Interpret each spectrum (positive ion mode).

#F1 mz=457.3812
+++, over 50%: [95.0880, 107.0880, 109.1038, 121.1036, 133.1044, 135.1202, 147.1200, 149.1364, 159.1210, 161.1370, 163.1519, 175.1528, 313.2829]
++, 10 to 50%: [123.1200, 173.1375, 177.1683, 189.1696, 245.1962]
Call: No annotation. Retention time: 378 s.

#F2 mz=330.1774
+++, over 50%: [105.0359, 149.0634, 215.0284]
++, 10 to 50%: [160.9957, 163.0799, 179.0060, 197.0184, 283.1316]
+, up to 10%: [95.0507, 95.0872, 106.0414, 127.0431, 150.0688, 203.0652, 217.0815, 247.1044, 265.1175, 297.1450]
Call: By mass alone: 95.0872 C7H11+, 95.0507 C6H7O+. Retention time: 392 s.

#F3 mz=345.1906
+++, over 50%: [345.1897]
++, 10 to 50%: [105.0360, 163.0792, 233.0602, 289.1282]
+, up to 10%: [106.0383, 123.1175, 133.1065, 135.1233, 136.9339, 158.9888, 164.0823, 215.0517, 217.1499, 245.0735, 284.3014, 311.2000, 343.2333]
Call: Mass differences fit C4H8 to 289.1282. By mass alone: 123.1175 C9H15+. Retention time: 385 s.

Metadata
Species: Homo sapiens
Mass spectrometer: impact
Study design: Fecal metabolomics of children and adolescents with type 1 diabetes compared with healthy controls. Stool extracts were analysed by untargeted LC-MS/MS, with solvent, resuspension and no-injection blanks and standard mixes as controls.
Material: feces
Clinical group: type 1 diabetes
Extract: methanol-water (1:1)
Method: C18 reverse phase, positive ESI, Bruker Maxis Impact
Data set: SEED Grants - - Fecal
Tags: GNPS, SEED Grants, Metabolomics, Fecal
